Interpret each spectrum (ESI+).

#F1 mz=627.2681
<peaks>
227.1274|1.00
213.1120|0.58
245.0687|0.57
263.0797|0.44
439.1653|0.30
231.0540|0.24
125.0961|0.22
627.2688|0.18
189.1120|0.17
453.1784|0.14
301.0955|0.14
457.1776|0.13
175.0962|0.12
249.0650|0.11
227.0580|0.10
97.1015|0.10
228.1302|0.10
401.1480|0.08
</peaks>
Small ions: 125.0961 C8H13O+, 97.1015 C7H13+. Elutes at 5.4 min.

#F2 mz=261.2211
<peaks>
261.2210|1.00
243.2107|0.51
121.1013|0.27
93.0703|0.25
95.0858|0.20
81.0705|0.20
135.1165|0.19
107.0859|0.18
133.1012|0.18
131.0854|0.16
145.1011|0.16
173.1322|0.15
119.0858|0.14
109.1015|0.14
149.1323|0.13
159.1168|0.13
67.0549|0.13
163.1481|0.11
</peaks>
A weak lead: FA 18:3, C18H30O2, [M+H-H2O]+. Elutes at 5.1 min.
Assigned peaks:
  261.2210: precursor
  243.2107: C18H27+ (loss of H2O)
  173.1322: C13H17+ (loss of C5H12O)
  163.1481: C12H19+ (loss of C6H10O)
  159.1168: C12H15+
  149.1323: C11H17+
  145.1011: C11H13+
  135.1165: C10H15+
  133.1012: C10H13+
  131.0854: C10H11+
  121.1013: C9H13+
  119.0858: C9H11+
  109.1015: C8H13+
  107.0859: C8H11+
  95.0858: C7H11+
  93.0703: C7H9+
  81.0705: C6H9+
  67.0549: C5H7+

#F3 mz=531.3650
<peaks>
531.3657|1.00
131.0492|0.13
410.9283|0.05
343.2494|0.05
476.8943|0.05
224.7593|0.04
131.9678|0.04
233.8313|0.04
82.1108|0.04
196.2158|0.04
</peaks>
Tentative composition C30H52NaO6+. Another ion of the same compound would help confirm this. Elutes at 5.5 min.

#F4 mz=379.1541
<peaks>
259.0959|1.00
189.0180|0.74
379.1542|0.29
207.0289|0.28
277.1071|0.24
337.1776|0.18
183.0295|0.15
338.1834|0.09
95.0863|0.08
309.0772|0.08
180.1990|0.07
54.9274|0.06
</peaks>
Tentative composition C23H23O5+. Elutes at 6.1 min.
Assigned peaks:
  379.1542: precursor
  309.0772: C18H13O5+ (loss of C5H10)
  277.1071: C15H17O5+
  259.0959: C15H15O4+
  207.0289: C10H7O5+
  183.0295: C8H7O5+
  95.0863: C7H11+

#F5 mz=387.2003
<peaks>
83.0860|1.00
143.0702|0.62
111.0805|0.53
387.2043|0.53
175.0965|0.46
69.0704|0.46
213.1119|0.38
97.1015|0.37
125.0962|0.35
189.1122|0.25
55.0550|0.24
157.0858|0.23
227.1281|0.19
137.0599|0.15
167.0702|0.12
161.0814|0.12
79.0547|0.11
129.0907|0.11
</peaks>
Ranked ion formulas (unconfirmed): C19H31O8+, score 0.53. Top candidate: [M+H]+ of C19H30O8. If C19H31O8+: fragments: 227.1281 C12H19O4+, 213.1119 C11H17O4+, 189.1122 C9H17O4+, 175.0965 C8H15O4+, 167.0702 C9H11O3+, 161.0814 C7H13O4+, 157.0858 C8H13O3+, 143.0702 C7H11O3+, 137.0599 C8H9O2+, 129.0907 C7H13O2+, 125.0962 C8H13O+, 111.0805 C7H11O+, 97.1015 C7H13+, 83.0860 C6H11+, 79.0547 C6H7+, 69.0704 C5H9+, 55.0550 C4H7+. Elutes at 5.2 min.

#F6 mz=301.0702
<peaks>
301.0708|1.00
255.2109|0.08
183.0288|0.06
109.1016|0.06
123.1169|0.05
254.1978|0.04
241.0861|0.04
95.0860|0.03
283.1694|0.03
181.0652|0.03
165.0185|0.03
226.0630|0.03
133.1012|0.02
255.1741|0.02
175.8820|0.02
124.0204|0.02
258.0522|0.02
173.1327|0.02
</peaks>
Tentative composition C16H13O6+. Elutes at 5.2 min.

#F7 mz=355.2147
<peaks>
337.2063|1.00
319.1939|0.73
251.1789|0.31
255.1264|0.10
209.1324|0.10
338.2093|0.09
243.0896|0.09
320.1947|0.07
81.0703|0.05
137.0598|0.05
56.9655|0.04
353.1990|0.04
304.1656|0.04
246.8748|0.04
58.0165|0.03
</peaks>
Precursor loses 2 H2O to 319.1939. Small ions: 81.0703 C6H9+. Elutes at 5.3 min.

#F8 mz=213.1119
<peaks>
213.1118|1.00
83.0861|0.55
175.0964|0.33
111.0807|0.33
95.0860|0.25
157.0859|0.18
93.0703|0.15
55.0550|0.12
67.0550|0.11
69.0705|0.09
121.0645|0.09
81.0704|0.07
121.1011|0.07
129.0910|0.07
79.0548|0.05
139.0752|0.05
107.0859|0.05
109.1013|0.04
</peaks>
C11H17O4+; most likely C11H16O4 as [M+H]+. No structure assigned. Elutes at 5.2 min.
Assigned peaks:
  213.1118: precursor
  175.0964: C8H15O4+ (loss of C3H2)
  157.0859: C8H13O3+ (loss of C3H4O)
  139.0752: C8H11O2+ (loss of C3H6O2)
  129.0910: C7H13O2+ (loss of C4H4O2)
  121.1011: C9H13+ (loss of C2H4O4)
  121.0645: C8H9O+ (loss of C3H8O3)
  111.0807: C7H11O+
  109.1013: C8H13+
  107.0859: C8H11+
  95.0860: C7H11+
  93.0703: C7H9+
  83.0861: C6H11+
  81.0704: C6H9+
  79.0548: C6H7+
  69.0705: C5H9+
  67.0550: C5H7+
  55.0550: C4H7+
Structure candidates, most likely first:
  0.29 8-oxo-8-prop-2-ynoxyoctanoic acid, C#CCOC(=O)CCCCCCC(=O)O as [M+H]+
  0.07 8-(oxiran-2-ylmethoxy)-8-oxooctanoic acid, O=C(O)CCCCCCC(=O)OCC1CO1 as [M+H-H2O]+
  0.64 none of these

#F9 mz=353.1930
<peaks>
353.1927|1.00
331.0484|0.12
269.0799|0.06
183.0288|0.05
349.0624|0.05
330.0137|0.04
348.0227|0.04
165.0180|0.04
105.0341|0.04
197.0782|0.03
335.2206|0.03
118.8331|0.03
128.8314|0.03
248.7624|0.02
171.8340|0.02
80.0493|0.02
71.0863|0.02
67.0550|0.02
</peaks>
Small ions: 80.0493 C5H6N+. Elutes at 5.0 min.

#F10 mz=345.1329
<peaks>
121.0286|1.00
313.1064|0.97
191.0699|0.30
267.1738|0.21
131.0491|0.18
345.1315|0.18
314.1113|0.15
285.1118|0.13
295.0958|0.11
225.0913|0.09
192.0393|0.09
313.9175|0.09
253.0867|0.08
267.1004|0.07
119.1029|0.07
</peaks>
Tentative composition C19H21O6+. Elutes at 5.2 min.
Assigned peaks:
  345.1315: precursor
  285.1118: C17H17O4+ (loss of C2H4O2)
  253.0867: C16H13O3+ (loss of C3H8O3)
  225.0913: C15H13O2+
  191.0699: C11H11O3+
  131.0491: C9H7O+
  121.0286: C7H5O2+

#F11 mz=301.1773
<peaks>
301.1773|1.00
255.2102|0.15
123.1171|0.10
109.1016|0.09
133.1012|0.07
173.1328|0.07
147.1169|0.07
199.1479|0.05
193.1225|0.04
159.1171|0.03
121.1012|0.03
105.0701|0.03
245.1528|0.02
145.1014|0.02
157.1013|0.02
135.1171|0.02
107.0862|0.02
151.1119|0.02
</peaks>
Small ions: 173.1328 C13H17+, 159.1171 C12H15+, 151.1119 C10H15O+, 147.1169 C11H15+, 145.1014 C11H13+, 135.1171 C10H15+, 133.1012 C10H13+, 123.1171 C9H15+, 121.1012 C9H13+, 109.1016 C8H13+, 107.0862 C8H11+, 105.0701 C8H9+. Elutes at 6.6 min.

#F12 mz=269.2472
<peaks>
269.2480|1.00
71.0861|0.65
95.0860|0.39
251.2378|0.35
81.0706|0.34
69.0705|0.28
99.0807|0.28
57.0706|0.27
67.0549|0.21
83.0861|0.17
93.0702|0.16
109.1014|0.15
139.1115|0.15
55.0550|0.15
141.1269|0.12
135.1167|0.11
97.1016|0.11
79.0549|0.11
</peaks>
C17H33O2+; most likely C17H32O2 as [M+H]+. No structure assigned. Elutes at 7.3 min.
Assigned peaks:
  269.2480: precursor
  251.2378: C17H31O+ (loss of H2O)
  141.1269: C9H17O+
  139.1115: C9H15O+
  135.1167: C10H15+
  109.1014: C8H13+
  99.0807: C6H11O+
  97.1016: C7H13+
  95.0860: C7H11+
  93.0702: C7H9+
  83.0861: C6H11+
  81.0706: C6H9+
  79.0549: C6H7+
  71.0861: C5H11+
  69.0705: C5H9+
  67.0549: C5H7+
  57.0706: C4H9+
  55.0550: C4H7+
Structure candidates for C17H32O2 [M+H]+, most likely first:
  0.24 heptadecane-6,9-dione, CCCCCCCCC(=O)CCC(=O)CCCCC
  0.76 none of these

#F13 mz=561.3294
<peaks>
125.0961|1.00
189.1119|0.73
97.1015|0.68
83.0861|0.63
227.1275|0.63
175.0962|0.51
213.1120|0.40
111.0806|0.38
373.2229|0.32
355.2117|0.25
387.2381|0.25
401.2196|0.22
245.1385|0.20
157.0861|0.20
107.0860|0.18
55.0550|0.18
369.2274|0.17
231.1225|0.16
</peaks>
Tentative composition C28H49O11+. Elutes at 5.3 min.
Assigned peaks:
  387.2381: C20H35O7+
  373.2229: C19H33O7+
  369.2274: C20H33O6+
  355.2117: C19H31O6+
  245.1385: C12H21O5+
  231.1225: C11H19O5+
  227.1275: C12H19O4+
  213.1120: C11H17O4+
  189.1119: C9H17O4+
  175.0962: C8H15O4+
  157.0861: C8H13O3+
  125.0961: C8H13O+
  111.0806: C7H11O+
  107.0860: C8H11+
  97.1015: C7H13+
  83.0861: C6H11+
  55.0550: C4H7+

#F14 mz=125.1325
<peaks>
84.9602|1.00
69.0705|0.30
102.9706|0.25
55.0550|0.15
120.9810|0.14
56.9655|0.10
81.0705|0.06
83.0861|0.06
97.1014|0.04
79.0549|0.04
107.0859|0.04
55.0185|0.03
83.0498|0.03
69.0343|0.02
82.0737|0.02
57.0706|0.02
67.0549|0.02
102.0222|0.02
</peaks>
The ion is C9H17+. Much of the strong signal is not assigned to this ion. Elutes at 5.5 min.

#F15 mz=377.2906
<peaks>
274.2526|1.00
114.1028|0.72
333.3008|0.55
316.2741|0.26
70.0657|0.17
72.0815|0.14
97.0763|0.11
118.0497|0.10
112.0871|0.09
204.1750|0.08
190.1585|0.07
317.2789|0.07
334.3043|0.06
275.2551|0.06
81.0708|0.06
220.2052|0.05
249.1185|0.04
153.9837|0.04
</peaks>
Tentative composition C21H37N4O2+. Elutes at 5.8 min.
Assigned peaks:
  333.3008: C20H37N4+ (loss of CO2)
  316.2741: C20H34N3+ (loss of CH3NO2)
  274.2526: C19H32N+
  204.1750: C14H22N+
  190.1585: C13H20N+
  114.1028: C5H12N3+
  112.0871: C5H10N3+
  97.0763: C5H9N2+
  81.0708: C6H9+
  72.0815: C4H10N+
  70.0657: C4H8N+

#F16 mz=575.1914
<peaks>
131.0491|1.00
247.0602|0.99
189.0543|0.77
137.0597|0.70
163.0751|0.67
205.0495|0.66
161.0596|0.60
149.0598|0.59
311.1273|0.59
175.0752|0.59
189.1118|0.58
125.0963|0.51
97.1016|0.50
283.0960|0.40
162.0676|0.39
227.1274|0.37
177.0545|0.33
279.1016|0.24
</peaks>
Ranked ion formulas (unconfirmed): C32H31O10+, score 0.73. Top candidate: [M+H]+ of C32H30O10. If C32H31O10+: main product ions: 311.1273 C19H19O4+, 283.0960 C17H15O4+, 279.1016 C18H15O3+, 247.0602 C13H11O5+, 227.1274 C12H19O4+, 205.0495 C11H9O4+, 189.1118 C9H17O4+, 189.0543 C11H9O3+, 177.0545 C10H9O3+, 175.0752 C11H11O2+, 163.0751 C10H11O2+, 161.0596 C10H9O2+, 149.0598 C9H9O2+, 137.0597 C8H9O2+, 131.0491 C9H7O+, 125.0963 C8H13O+, 97.1016 C7H13+. Elutes at 5.5 min.

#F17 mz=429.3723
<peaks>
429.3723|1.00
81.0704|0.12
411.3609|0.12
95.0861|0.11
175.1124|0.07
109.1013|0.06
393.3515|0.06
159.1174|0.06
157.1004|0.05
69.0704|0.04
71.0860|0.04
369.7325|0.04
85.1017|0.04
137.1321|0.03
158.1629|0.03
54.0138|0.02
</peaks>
Tentative composition C29H49O2+. The call may need more than this one scan. Elutes at 9.2 min.
Assigned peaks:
  429.3723: precursor
  393.3515: C29H45+ (loss of 2 H2O)
  175.1124: C12H15O+
  159.1174: C12H15+
  157.1004: C12H13+
  137.1321: C10H17+
  109.1013: C8H13+
  95.0861: C7H11+
  85.1017: C6H13+
  81.0704: C6H9+
  71.0860: C5H11+
  69.0704: C5H9+
Structure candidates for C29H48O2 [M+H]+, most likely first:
  0.09 6alpha-hydroxystigmast-4-en-3-one, CCC(CCC(C)C1CCC2C3CC(O)C4=CC(=O)CCC4(C)C3CCC12C)C(C)C
  0.05 CCC(CCC(C)C1CCC2C3C(=O)C=C4CC(O)CCC4(C)C3CCC12C)C(C)C
  0.86 none of these

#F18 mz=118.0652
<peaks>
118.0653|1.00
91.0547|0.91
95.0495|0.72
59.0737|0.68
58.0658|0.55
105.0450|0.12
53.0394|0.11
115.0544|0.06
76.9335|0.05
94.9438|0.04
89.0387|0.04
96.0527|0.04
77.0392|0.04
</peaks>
The ion is C8H8N+. Elutes at 5.4 min.

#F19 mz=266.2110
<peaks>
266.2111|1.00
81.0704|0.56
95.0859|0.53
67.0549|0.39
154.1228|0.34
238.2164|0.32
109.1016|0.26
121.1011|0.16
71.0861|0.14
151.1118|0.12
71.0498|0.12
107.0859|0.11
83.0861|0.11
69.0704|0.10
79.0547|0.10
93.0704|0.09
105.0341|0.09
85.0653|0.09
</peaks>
Tentative composition C16H28NO2+. Elutes at 5.3 min.
Assigned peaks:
  266.2111: precursor
  238.2164: C15H28NO+ (loss of CO)
  154.1228: C9H16NO+
  151.1118: C10H15O+
  121.1011: C9H13+
  109.1016: C8H13+
  107.0859: C8H11+
  105.0341: C7H5O+
  95.0859: C7H11+
  93.0704: C7H9+
  85.0653: C5H9O+
  83.0861: C6H11+
  81.0704: C6H9+
  79.0547: C6H7+
  71.0861: C5H11+
  71.0498: C4H7O+
  69.0704: C5H9+
  67.0549: C5H7+

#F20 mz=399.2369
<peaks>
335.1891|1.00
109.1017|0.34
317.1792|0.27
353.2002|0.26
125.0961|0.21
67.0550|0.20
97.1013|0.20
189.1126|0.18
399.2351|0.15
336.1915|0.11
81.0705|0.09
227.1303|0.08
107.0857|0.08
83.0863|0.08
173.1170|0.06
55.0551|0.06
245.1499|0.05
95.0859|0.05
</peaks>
Small ions: 125.0961 C8H13O+, 109.1017 C8H13+, 107.0857 C8H11+, 97.1013 C7H13+, 95.0859 C7H11+, 81.0705 C6H9+. Elutes at 6.3 min.

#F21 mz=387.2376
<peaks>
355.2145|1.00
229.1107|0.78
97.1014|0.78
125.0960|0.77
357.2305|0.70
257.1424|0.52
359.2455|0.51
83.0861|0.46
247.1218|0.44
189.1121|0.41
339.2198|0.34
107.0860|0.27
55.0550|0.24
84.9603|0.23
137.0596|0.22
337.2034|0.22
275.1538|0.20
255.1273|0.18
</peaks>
Small ions: 125.0960 C8H13O+, 107.0860 C8H11+, 97.1014 C7H13+, 83.0861 C6H11+. Elutes at 5.5 min.

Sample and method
MS platform: Q Exactive
Run type: blank
Method: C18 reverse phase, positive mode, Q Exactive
Data set: ONR Primary - Stool and Plasma
Tags: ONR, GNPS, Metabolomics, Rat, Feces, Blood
